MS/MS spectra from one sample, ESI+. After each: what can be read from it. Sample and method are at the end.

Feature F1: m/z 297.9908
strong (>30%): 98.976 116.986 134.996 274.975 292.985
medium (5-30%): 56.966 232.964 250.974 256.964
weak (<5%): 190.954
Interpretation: Reads as inorganic or metal-containing ion. Energy setting: 27.5.

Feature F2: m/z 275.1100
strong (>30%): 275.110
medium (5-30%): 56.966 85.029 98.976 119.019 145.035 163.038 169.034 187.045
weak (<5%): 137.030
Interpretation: By mass alone: 85.029 C4H5O2+. Energy setting: 27.5.

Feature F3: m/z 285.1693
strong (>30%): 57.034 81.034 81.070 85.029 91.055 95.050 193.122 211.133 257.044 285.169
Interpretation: Main product ions: 211.133 C12H19O3+, 193.122 C12H17O2+, 85.029 C4H5O2+, 81.034 C5H5O+. C15H25O5+; most likely C15H24O5 as [M+H]+. No structure assigned. Likely class: Fatty Acyls. Energy setting: 27.5.
Chance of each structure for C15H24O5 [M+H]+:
- 0.11 O=C(CCCCCCCc1ccco1)OCC(O)CO (in silico)
- 0.10 CCC=CCC1C(=O)CCC1CC(=O)OCC(O)CO
- 0.79 none of these

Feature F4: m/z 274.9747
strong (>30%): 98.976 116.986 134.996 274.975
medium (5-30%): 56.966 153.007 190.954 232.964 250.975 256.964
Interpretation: Reads as inorganic or metal-containing ion. Energy setting: 27.5.

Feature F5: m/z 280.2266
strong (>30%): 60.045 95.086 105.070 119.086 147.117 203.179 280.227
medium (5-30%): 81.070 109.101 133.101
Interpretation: Fragment formulas: 203.179 C15H23+, 147.117 C11H15+. C17H30NO2+; most likely C17H29NO2 as [M+H]+. No structure assigned. Energy setting: 27.5.

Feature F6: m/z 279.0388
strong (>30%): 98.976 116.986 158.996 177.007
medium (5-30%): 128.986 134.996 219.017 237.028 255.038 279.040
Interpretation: Reads as calcium adduct ion (CaC8H15O8+). Energy setting: 27.5.

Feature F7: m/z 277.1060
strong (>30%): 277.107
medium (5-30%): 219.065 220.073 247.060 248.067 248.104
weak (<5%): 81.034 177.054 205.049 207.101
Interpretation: C15H17O5+; most likely C15H16O5 as [M+H]+. No structure assigned. Energy setting: 27.5.

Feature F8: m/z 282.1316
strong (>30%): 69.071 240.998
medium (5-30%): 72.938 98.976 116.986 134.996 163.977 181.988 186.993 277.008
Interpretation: By mass alone: 69.071 C5H9+. Energy setting: 27.5.

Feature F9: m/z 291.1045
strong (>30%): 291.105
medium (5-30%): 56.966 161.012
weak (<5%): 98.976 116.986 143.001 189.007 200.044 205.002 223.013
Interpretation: Reads as calcium adduct ion (CaC10H23N2O3S+). Energy setting: 27.5.

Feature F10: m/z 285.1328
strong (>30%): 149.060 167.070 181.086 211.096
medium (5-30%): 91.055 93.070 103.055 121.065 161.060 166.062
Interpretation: Fragment formulas: 211.096 C11H15O4+, 181.086 C10H13O3+, 167.070 C9H11O3+, 149.060 C9H9O2+. C14H21O6+; most likely C14H20O6 as [M+H]+. No structure assigned. Energy setting: 27.5.

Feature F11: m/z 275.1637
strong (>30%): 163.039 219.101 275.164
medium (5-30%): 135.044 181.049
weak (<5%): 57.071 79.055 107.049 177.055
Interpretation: Neutral losses: C4H8 to 219.101. Fragments: 219.101 C13H15O3+, 177.055 C10H9O3+, 163.039 C9H7O3+, 135.044 C8H7O2+. Tentative composition C17H23O3+. Energy setting: 27.5.
Chance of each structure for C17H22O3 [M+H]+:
- 0.22 Nervogenic acid, CC(C)=CCc1cc(C(=O)O)cc(CC=C(C)C)c1O
- 0.78 none of these

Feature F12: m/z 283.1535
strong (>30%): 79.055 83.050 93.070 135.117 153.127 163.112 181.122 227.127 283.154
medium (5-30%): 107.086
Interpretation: Fragment formulas: 227.127 C12H19O4+, 163.112 C11H15O+, 153.127 C10H17O+, 135.117 C10H15+. C15H23O5+; most likely C15H22O5 as [M+H]+. No structure assigned. Energy setting: 27.5.

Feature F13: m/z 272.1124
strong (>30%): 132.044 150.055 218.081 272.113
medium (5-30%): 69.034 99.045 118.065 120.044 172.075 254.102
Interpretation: Neutral losses: H2O to 254.102, 3 H2O to 218.081, C8H13NO5 to 69.034. Fragments: 254.102 C12H16NO5+, 218.081 C12H12NO3+, 172.075 C11H10NO+, 150.055 C8H8NO2+, 132.044 C8H6NO+, 120.044 C7H6NO+. Likely O=C(O)c1ccccc1NCC(O)C(O)C(O)CO (C12H17NO6, [M+H]+). Likely class: Benzene and substituted derivatives. Energy setting: 27.5.
Chance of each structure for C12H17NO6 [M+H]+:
- 0.73 O=C(O)c1ccccc1NCC(O)C(O)C(O)CO
- 0.27 none of these

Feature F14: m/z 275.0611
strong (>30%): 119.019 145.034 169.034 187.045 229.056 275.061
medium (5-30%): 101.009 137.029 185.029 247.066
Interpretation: Neutral losses: CO to 247.066, CH2O2 to 229.056. Energy setting: 27.5.

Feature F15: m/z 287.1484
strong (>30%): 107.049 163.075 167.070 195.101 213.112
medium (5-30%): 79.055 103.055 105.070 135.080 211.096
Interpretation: Assigned ions: 213.112 C11H17O4+, 195.101 C11H15O3+, 167.070 C9H11O3+, 135.080 C9H11O+, 107.049 C7H7O+, 103.055 C8H7+. Tentatively COc1cc(CCCO)cc(OC)c1OC(CO)CO (C14H22O6, [M+H]+). Likely class: Benzene and substituted derivatives. Energy setting: 27.5.
Chance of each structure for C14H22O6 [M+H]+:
- 0.65 COc1cc(CCCO)cc(OC)c1OC(CO)CO
- 0.35 none of these

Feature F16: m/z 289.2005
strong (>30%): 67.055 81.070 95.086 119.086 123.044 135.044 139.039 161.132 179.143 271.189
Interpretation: Neutral losses: H2O to 271.189. Peaks explained: 179.143 C12H19O+, 161.132 C12H17+, 139.039 C7H7O3+, 135.044 C8H7O2+, 95.086 C7H11+, 81.070 C6H9+. C15H29O5+; most likely C15H28O5 as [M+H]+. No structure assigned. Energy setting: 27.5.

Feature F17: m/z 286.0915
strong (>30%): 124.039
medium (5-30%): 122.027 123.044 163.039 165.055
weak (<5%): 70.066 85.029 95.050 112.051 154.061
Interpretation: Neutral losses: C6H10O5 to 124.039. Candidate ion formulas, none certain: C12H16NO7+ (score 0.82, explains 79%). If C12H16NO7+: main product ions: 124.039 C6H6NO2+, 123.044 C7H7O2+. Energy setting: 27.5.

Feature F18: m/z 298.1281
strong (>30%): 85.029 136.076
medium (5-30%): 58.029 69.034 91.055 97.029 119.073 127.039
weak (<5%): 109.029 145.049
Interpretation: Neutral losses: C6H10O5 to 136.076. Fragments: 136.076 C8H10NO+, 127.039 C6H7O3+, 97.029 C5H5O2+, 85.029 C4H5O2+, 69.034 C4H5O+, 58.029 C2H4NO+. C14H20NO6+; most likely C14H19NO6 as [M+H]+. No structure assigned. Energy setting: 27.5.
Chance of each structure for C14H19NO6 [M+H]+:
- 0.44 OCC1OC(ON=CCc2ccccc2)C(O)C(O)C1O
- 0.56 none of these

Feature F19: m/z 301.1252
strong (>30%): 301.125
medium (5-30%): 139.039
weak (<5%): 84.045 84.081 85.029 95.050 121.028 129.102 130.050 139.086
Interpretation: By mass alone: 130.050 C5H8NO3+, 95.050 C6H7O+, 85.029 C4H5O2+, 84.081 C5H10N+, 84.045 C4H6NO+. Possible markers: 84.081 (lysine or pipecolate immonium), 84.045 (glutamate or glutamine fragment). Energy setting: 27.5.

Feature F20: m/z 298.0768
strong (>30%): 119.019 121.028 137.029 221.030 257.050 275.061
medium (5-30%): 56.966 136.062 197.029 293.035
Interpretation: No confident match or formula. Energy setting: 27.5.

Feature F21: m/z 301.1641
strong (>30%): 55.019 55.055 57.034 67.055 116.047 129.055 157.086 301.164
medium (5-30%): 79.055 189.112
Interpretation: Fragment formulas: 129.055 C6H9O3+, 57.034 C3H5O+. C15H25O6+; most likely C15H24O6 as [M+H]+. No structure assigned. Energy setting: 27.5.
Chance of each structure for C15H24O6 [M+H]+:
- 0.49 bis(oxiran-2-ylmethyl) nonanedioate, O=C(CCCCCCCC(=O)OCC1CO1)OCC1CO1
- 0.05 2-[[2,3-bis(oxiran-2-ylmethoxy)cyclohexyl]oxymethyl]oxirane, C1CC(OCC2CO2)C(OCC2CO2)C(OCC2CO2)C1
- 0.46 none of these

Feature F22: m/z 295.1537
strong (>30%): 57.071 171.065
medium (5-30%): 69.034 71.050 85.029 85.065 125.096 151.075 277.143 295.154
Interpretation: Neutral losses: H2O to 277.143. Assigned ions: 277.143 C16H21O4+, 171.065 C8H11O4+, 57.071 C4H9+. C16H23O5+; most likely C16H22O5 as [M+H]+. No structure assigned. Energy setting: 27.5.

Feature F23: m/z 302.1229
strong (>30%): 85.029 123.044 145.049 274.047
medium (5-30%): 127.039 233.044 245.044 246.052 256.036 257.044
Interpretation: Main product ions: 145.049 C6H9O4+, 123.044 C7H7O2+, 85.029 C4H5O2+. Tentative composition C13H20NO7+. Some main peaks are unassigned, so the spectrum may be mixed. Energy setting: 27.5.

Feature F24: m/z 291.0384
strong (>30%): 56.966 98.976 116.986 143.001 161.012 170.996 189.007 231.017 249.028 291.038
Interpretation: Reads as calcium adduct ion (CaC9H15O8+). Energy setting: 27.5.

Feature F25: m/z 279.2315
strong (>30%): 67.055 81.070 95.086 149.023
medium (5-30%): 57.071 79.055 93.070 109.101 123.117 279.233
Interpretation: Peaks explained: 95.086 C7H11+, 81.070 C6H9+, 67.055 C5H7+, 57.071 C4H9+. Ion formula C18H31O2+; adduct and structure open. Likely class: Fatty Acyls. Energy setting: 27.5.

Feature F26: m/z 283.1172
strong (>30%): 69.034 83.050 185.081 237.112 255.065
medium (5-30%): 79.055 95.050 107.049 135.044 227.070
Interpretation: Neutral losses: CH2O2 to 237.112. Main product ions: 237.112 C13H17O4+, 185.081 C9H13O4+, 69.034 C4H5O+. C14H19O6+; most likely C14H18O6 as [M+H]+. No structure assigned. Energy setting: 27.5.

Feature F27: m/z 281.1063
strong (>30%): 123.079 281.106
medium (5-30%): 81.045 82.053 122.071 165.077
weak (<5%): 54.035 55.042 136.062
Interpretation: Assigned ions: 165.077 C7H9N4O+, 122.071 C6H8N3+, 81.045 C4H5N2+. Tentatively Cc1ncc(Cn2c(C)c(CCO)sc2=O)c(N)n1 (C12H16N4O2S, [M+H]+). Energy setting: 27.5.
Chance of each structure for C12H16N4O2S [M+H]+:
- 0.66 Cc1ncc(Cn2c(C)c(CCO)sc2=O)c(N)n1
- 0.34 none of these

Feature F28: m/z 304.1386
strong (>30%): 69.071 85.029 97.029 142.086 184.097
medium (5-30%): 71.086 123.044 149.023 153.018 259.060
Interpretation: Neutral losses: C6H10O5 to 142.086. Fragments: 184.097 C9H14NO3+, 142.086 C7H12NO2+, 85.029 C4H5O2+. C13H22NO7+; most likely C13H21NO7 as [M+H]+. No structure assigned. Energy setting: 27.5.

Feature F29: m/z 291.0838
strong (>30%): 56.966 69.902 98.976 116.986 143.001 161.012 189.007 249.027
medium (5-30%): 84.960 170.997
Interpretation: Reads as calcium adduct ion (CaC7H20N2O6Na+). Energy setting: 27.5.

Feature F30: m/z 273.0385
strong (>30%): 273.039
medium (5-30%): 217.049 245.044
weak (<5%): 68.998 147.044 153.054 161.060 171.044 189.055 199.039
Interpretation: Neutral losses: CO to 245.044. Fragments: 245.044 C13H9O5+, 217.049 C12H9O4+. Tentative composition C14H9O6+. Energy setting: 27.5.

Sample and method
Study organism: Hypericum longistylum
Acquired on: Q Exactive
Project: Reference metabolome of Hypericum longistylum, several tissues, redundant spectra removed
